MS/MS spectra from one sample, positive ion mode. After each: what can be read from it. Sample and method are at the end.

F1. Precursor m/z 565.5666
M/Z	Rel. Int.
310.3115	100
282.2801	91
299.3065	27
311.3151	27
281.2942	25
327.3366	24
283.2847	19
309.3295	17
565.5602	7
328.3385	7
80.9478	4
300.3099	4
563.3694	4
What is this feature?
[M+H]+ of C36H72N2O2; probably N-[2-(hexadecanoylamino)ethyl]octadecanamide, CCCCCCCCCCCCCCCCCC(=O)NCCNC(=O)CCCCCCCCCCCCCCC or a near isomer. Likely class: Fatty Acyls. It comes off at 9.7 min.
Annotated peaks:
  281.2942 C18H37N2+
  282.2801 C18H36NO+
  299.3065 C18H39N2O+
  310.3115 C20H40NO+
  327.3366 C20H43N2O+
  565.5602 C36H73N2O2+ (precursor)
Structure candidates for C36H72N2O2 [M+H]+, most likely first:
  73% N-[2-(hexadecanoylamino)ethyl]octadecanamide, CCCCCCCCCCCCCCCCCC(=O)NCCNC(=O)CCCCCCCCCCCCCCC
  27% something else

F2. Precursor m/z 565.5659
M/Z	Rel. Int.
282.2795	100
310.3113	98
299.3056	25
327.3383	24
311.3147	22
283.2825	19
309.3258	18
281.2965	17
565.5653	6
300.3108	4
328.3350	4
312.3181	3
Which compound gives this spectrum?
[M+H]+ of C36H72N2O2; probably N-[2-(hexadecanoylamino)ethyl]octadecanamide, CCCCCCCCCCCCCCCCCC(=O)NCCNC(=O)CCCCCCCCCCCCCCC or a near isomer. Likely class: Fatty Acyls. It comes off at 9.8 min.
Annotated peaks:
  281.2965 C18H37N2+
  282.2795 C18H36NO+
  299.3056 C18H39N2O+
  309.3258 C20H41N2+
  310.3113 C20H40NO+
  327.3383 C20H43N2O+
  565.5653 C36H73N2O2+ (precursor)
Structure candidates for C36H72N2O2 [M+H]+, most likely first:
  73% N-[2-(hexadecanoylamino)ethyl]octadecanamide, CCCCCCCCCCCCCCCCCC(=O)NCCNC(=O)CCCCCCCCCCCCCCC
  27% something else

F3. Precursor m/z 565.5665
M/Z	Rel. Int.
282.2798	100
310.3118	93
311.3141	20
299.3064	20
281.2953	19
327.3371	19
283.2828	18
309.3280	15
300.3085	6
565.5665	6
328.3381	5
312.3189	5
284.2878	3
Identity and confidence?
[M+H]+ of C36H72N2O2; probably N-[2-(hexadecanoylamino)ethyl]octadecanamide, CCCCCCCCCCCCCCCCCC(=O)NCCNC(=O)CCCCCCCCCCCCCCC or a near isomer. Likely class: Fatty Acyls. It comes off at 9.8 min.
Annotated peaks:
  281.2953 C18H37N2+
  282.2798 C18H36NO+
  299.3064 C18H39N2O+
  309.3280 C20H41N2+
  310.3118 C20H40NO+
  327.3371 C20H43N2O+
  565.5665 C36H73N2O2+ (precursor)
Structure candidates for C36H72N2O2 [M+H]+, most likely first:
  73% N-[2-(hexadecanoylamino)ethyl]octadecanamide, CCCCCCCCCCCCCCCCCC(=O)NCCNC(=O)CCCCCCCCCCCCCCC
  27% something else

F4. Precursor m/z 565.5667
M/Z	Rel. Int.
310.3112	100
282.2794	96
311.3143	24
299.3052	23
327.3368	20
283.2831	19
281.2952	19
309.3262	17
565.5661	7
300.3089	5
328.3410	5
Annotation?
[M+H]+ of C36H72N2O2; probably N-[2-(hexadecanoylamino)ethyl]octadecanamide, CCCCCCCCCCCCCCCCCC(=O)NCCNC(=O)CCCCCCCCCCCCCCC or a near isomer. Likely class: Fatty Acyls. It comes off at 9.8 min.
Annotated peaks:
  281.2952 C18H37N2+
  282.2794 C18H36NO+
  299.3052 C18H39N2O+
  309.3262 C20H41N2+
  310.3112 C20H40NO+
  327.3368 C20H43N2O+
  565.5661 C36H73N2O2+ (precursor)
Structure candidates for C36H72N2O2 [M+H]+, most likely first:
  73% N-[2-(hexadecanoylamino)ethyl]octadecanamide, CCCCCCCCCCCCCCCCCC(=O)NCCNC(=O)CCCCCCCCCCCCCCC
  27% something else

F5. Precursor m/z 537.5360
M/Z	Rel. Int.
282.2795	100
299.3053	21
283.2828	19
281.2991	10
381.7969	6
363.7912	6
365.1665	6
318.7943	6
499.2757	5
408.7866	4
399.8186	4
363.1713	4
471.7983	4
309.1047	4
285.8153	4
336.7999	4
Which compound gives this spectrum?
Tentatively N-[2-(hexadecanoylamino)ethyl]hexadecanamide, CCCCCCCCCCCCCCCC(=O)NCCNC(=O)CCCCCCCCCCCCCCC or a related isomer (C34H68N2O2, [M+H]+). Likely class: Fatty Acyls. It comes off at 9.9 min.
Annotated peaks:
  282.2795 C18H36NO+
  299.3053 C18H39N2O+
Structure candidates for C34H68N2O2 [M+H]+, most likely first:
  64% N-[2-(hexadecanoylamino)ethyl]hexadecanamide, CCCCCCCCCCCCCCCC(=O)NCCNC(=O)CCCCCCCCCCCCCCC
  36% something else

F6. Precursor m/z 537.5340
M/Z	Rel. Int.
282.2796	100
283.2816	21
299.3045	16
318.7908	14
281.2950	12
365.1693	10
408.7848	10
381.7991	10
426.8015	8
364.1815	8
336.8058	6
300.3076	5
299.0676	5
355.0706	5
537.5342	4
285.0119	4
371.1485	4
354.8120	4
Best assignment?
Tentatively N-[2-(hexadecanoylamino)ethyl]hexadecanamide, CCCCCCCCCCCCCCCC(=O)NCCNC(=O)CCCCCCCCCCCCCCC or a related isomer (C34H68N2O2, [M+H]+). Likely class: Fatty Acyls. It comes off at 10.4 min.
Annotated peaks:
  281.2950 C18H37N2+
  282.2796 C18H36NO+
  299.3045 C18H39N2O+
  537.5342 C34H69N2O2+ (precursor)
Structure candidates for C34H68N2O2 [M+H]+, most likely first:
  64% N-[2-(hexadecanoylamino)ethyl]hexadecanamide, CCCCCCCCCCCCCCCC(=O)NCCNC(=O)CCCCCCCCCCCCCCC
  36% something else

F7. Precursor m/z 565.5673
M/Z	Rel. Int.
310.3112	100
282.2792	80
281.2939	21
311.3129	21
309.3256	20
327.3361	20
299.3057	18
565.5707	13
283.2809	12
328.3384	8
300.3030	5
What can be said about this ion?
[M+H]+ of C36H72N2O2; probably N-[2-(hexadecanoylamino)ethyl]octadecanamide, CCCCCCCCCCCCCCCCCC(=O)NCCNC(=O)CCCCCCCCCCCCCCC or a near isomer. Likely class: Fatty Acyls. It comes off at 10.4 min.
Annotated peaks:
  281.2939 C18H37N2+
  282.2792 C18H36NO+
  299.3057 C18H39N2O+
  309.3256 C20H41N2+
  310.3112 C20H40NO+
  327.3361 C20H43N2O+
  565.5707 C36H73N2O2+ (precursor)
Structure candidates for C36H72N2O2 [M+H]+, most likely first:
  73% N-[2-(hexadecanoylamino)ethyl]octadecanamide, CCCCCCCCCCCCCCCCCC(=O)NCCNC(=O)CCCCCCCCCCCCCCC
  27% something else

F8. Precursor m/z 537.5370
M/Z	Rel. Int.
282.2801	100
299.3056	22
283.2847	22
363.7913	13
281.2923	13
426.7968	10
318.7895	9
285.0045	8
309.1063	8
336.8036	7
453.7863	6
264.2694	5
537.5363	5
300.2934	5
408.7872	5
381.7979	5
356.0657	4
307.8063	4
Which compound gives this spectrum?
Tentatively N-[2-(hexadecanoylamino)ethyl]hexadecanamide, CCCCCCCCCCCCCCCC(=O)NCCNC(=O)CCCCCCCCCCCCCCC or a related isomer (C34H68N2O2, [M+H]+). Likely class: Fatty Acyls. It comes off at 10.4 min.
Annotated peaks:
  264.2694 C18H34N+
  282.2801 C18H36NO+
  299.3056 C18H39N2O+
  537.5363 C34H69N2O2+ (precursor)
Structure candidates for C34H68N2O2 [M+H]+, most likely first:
  64% N-[2-(hexadecanoylamino)ethyl]hexadecanamide, CCCCCCCCCCCCCCCC(=O)NCCNC(=O)CCCCCCCCCCCCCCC
  36% something else

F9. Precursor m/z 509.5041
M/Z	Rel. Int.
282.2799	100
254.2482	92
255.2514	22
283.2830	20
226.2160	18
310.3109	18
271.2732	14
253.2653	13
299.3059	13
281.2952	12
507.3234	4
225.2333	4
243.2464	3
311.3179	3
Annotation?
Tentatively N-[2-(tetradecanoylamino)ethyl]hexadecanamide, CCCCCCCCCCCCCCCC(=O)NCCNC(=O)CCCCCCCCCCCCC or a related isomer (C32H64N2O2, [M+H]+). Likely class: Fatty Acyls. It comes off at 10.7 min.
Annotated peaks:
  226.2160 C14H28NO+
  254.2482 C16H32NO+
  271.2732 C16H35N2O+
  281.2952 C18H37N2+
  282.2799 C18H36NO+
  299.3059 C18H39N2O+
  310.3109 C20H40NO+
Structure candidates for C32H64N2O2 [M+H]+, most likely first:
  50% N-[2-(tetradecanoylamino)ethyl]hexadecanamide, CCCCCCCCCCCCCCCC(=O)NCCNC(=O)CCCCCCCCCCCCC
  50% something else

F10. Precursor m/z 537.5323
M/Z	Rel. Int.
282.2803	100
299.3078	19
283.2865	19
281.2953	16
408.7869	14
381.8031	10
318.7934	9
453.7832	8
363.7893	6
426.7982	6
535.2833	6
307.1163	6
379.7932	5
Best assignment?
Tentatively N-[2-(hexadecanoylamino)ethyl]hexadecanamide, CCCCCCCCCCCCCCCC(=O)NCCNC(=O)CCCCCCCCCCCCCCC or a related isomer (C34H68N2O2, [M+H]+). Likely class: Fatty Acyls. It comes off at 11.0 min.
Annotated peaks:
  281.2953 C18H37N2+
  282.2803 C18H36NO+
Structure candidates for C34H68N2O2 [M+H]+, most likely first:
  64% N-[2-(hexadecanoylamino)ethyl]hexadecanamide, CCCCCCCCCCCCCCCC(=O)NCCNC(=O)CCCCCCCCCCCCCCC
  36% something else

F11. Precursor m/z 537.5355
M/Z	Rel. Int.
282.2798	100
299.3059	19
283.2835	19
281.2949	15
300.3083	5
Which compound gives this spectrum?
Tentatively N-[2-(hexadecanoylamino)ethyl]hexadecanamide, CCCCCCCCCCCCCCCC(=O)NCCNC(=O)CCCCCCCCCCCCCCC or a related isomer (C34H68N2O2, [M+H]+). Likely class: Fatty Acyls. It comes off at 11.4 min.
Annotated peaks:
  281.2949 C18H37N2+
  282.2798 C18H36NO+
  299.3059 C18H39N2O+
Structure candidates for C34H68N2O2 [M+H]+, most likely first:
  68% N-[2-(hexadecanoylamino)ethyl]hexadecanamide, CCCCCCCCCCCCCCCC(=O)NCCNC(=O)CCCCCCCCCCCCCCC
  32% something else

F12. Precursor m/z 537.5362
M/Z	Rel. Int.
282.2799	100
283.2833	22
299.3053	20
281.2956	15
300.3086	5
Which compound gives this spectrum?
Tentatively N-[2-(hexadecanoylamino)ethyl]hexadecanamide, CCCCCCCCCCCCCCCC(=O)NCCNC(=O)CCCCCCCCCCCCCCC or a related isomer (C34H68N2O2, [M+H]+). Likely class: Fatty Acyls. It comes off at 11.5 min.
Annotated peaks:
  281.2956 C18H37N2+
  282.2799 C18H36NO+
  299.3053 C18H39N2O+
Structure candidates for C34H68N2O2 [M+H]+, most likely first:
  68% N-[2-(hexadecanoylamino)ethyl]hexadecanamide, CCCCCCCCCCCCCCCC(=O)NCCNC(=O)CCCCCCCCCCCCCCC
  32% something else

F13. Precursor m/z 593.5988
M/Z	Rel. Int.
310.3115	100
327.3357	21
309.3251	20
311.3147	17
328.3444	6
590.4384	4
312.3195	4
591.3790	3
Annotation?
[M+H]+ of C38H76N2O2; probably CCCCCCCCCCCCCCCCCC(=O)NCCNC(=O)CCCCCCCCCCCCCCCCC or a near isomer. It comes off at 11.9 min.
Annotated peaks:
  309.3251 C20H41N2+
  310.3115 C20H40NO+
  327.3357 C20H43N2O+
Structure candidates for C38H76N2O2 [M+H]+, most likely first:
  75% CCCCCCCCCCCCCCCCCC(=O)NCCNC(=O)CCCCCCCCCCCCCCCCC
  25% something else

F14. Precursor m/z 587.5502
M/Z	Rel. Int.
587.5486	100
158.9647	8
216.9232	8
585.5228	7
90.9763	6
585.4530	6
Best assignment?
Reads as inorganic or metal-containing ion. It comes off at 11.9 min.

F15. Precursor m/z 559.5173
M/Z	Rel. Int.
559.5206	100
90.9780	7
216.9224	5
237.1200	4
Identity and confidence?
Reads as inorganic or metal-containing ion. This scan alone may not settle the call. It comes off at 12.0 min.

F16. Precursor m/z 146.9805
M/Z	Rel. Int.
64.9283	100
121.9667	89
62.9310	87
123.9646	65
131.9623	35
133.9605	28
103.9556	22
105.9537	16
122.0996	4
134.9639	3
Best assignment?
Reads as inorganic or metal-containing ion. It comes off at 12.1 min.

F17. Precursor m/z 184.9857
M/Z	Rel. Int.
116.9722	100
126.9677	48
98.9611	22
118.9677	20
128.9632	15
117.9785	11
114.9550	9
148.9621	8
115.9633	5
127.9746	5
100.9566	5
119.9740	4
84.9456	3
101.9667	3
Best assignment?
Reads as inorganic or metal-containing ion. It comes off at 12.2 min.

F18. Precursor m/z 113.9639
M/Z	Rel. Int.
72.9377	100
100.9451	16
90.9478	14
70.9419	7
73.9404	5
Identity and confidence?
Reads as inorganic or metal-containing ion. It comes off at 12.3 min.

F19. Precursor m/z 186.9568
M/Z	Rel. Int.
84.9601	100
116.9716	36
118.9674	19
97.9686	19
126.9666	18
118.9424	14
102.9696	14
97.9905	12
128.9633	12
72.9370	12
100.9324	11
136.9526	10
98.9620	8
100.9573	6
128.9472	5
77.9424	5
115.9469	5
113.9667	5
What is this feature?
Reads as inorganic or metal-containing ion. It comes off at 12.4 min.

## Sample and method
Organism or sample type: Acinonyx jubatus
MS platform: maXis
This injection: extract: 50% methanol; treatment: beef-only diet; method: C18 UHPLC, maXis Q-TOF, positive mode; material: feces
Data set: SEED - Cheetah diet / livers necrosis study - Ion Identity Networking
Tags: cheetah, liver, diet, food, fecal
Repository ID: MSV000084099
